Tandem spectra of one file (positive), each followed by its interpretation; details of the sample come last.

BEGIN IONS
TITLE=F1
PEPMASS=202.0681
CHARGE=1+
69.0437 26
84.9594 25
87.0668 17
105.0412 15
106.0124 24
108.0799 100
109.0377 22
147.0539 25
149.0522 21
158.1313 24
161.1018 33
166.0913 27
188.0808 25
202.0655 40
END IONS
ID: Losses from the precursor: HCl to 166.0913. By mass alone: 69.0437 C3H5N2+. Elutes at 29 s.

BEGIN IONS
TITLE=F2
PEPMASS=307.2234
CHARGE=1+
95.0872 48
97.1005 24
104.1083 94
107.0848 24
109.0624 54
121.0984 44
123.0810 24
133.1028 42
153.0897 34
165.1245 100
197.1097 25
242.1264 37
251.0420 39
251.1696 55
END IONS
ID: By mass alone: 104.1083 C5H14NO+, 97.1005 C7H13+. Elutes at 141 s.

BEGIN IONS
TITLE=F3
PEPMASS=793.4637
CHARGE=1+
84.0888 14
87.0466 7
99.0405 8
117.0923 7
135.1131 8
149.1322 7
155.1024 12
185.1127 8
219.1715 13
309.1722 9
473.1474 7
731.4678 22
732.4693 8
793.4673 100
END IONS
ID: By mass alone: 149.1322 C11H17+. Elutes at 179 s.

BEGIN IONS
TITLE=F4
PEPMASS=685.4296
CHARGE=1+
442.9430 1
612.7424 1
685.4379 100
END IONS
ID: Ion formula C42H63NaO4P+; adduct and structure open. This ion alone may not settle the call. Elutes at 224 s.

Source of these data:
Source: Antarctic bacteria
Acquired on: Agilent QTOF
Medium: M1
Treatment: sodium nitroprusside (SNP)
Project: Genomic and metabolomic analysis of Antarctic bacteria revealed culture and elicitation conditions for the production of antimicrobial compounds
Tags: Metabolome, Antarctic, Bacteria
Repository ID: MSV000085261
